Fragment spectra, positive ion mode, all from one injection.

{"spectrum": "S1", "prec_mz": 637.5544, "charge_state": "1+", "MZ": [637.5559,619.5471,581.2426,525.1819,311.2346,307.2996,149.1323,145.1011,135.1170,133.1015,131.0857,123.1166,121.1010,119.0854,109.1010,107.0854,105.0698,97.1009,97.0647,95.0853,93.0695,91.0540], "RelativeIntensity": [0.480,0.074,0.184,0.071,0.058,1.000,0.058,0.080,0.176,0.077,0.081,0.068,0.272,0.084,0.184,0.151,0.069,0.125,0.126,0.286,0.183,0.111], "assignment": ["precursor","C43H71O2+ loss of H2O","","","","C21H39O+","C11H17+","C11H13+","C10H15+","C10H13+","C10H11+","C9H15+","C9H13+","C9H11+","C8H13+","C8H11+","C8H9+","C7H13+","C6H9O+","C7H11+","C7H9+","C7H7+"]}
-> Tentative composition C43H73O3+. Retention 58.5 min.

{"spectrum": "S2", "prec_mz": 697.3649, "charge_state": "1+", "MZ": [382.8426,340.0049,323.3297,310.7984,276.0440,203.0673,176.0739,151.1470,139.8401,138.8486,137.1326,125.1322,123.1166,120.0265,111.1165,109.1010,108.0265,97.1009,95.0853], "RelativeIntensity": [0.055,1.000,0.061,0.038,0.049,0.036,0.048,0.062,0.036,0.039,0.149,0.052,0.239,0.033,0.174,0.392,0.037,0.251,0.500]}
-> By mass alone: 137.1326 C10H17+, 125.1322 C9H17+, 123.1166 C9H15+, 111.1165 C8H15+, 109.1010 C8H13+, 97.1009 C7H13+, 95.0853 C7H11+. No confident formula. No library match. Retention 59.3 min.

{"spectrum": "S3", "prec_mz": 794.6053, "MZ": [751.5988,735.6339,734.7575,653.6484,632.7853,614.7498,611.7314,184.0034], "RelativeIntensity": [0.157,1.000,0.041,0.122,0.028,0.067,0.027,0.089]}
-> Tentative composition C46H85NO7P+. Retention 59.2 min.

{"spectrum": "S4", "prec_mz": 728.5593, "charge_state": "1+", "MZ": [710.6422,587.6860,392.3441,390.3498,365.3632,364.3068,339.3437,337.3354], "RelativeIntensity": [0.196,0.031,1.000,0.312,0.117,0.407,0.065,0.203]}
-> Tentative composition C41H79NO7P+. This scan alone may not settle the call. Retention 59.0 min.

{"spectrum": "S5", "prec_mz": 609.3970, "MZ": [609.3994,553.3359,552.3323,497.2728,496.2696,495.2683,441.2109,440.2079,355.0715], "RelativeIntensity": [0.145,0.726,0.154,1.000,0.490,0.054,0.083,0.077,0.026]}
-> Tentative composition C38H56O4P+. What was isolated is the M+2 isotope of that ion. Retention 58.9 min.

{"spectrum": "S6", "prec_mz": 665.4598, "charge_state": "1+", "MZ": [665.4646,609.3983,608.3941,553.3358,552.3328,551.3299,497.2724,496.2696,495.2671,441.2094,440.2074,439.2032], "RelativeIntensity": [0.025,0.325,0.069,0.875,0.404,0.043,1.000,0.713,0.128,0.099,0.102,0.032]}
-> The ion is C42H64O4P+. What was isolated is the M+2 isotope of that ion. Retention 58.7 min.

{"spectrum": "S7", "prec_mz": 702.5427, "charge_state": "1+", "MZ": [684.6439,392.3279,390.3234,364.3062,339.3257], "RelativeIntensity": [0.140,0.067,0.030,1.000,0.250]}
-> Tentative composition C39H77NO7P+. Retention 58.7 min.

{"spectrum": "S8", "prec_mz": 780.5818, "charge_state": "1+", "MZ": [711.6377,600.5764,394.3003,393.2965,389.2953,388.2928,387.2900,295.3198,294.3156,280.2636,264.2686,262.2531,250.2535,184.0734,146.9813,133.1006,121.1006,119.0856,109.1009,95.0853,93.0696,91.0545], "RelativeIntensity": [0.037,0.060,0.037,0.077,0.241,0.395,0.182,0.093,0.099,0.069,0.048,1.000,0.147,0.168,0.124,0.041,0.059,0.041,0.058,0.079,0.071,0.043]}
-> Tentative composition C45H81NO7P+. What was isolated is the M+2 isotope of that ion. Retention 58.4 min.

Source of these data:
Organism: Homo sapiens
MS platform: LTQ Orbitrap Velos
Preparation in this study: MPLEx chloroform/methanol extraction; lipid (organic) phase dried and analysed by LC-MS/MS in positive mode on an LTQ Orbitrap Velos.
Time: 18 hours
Treatment: MERS-CoV delta16 mutant infection
Method: lipidomics, positive mode
Material: Calu-3 2B4 cells
Data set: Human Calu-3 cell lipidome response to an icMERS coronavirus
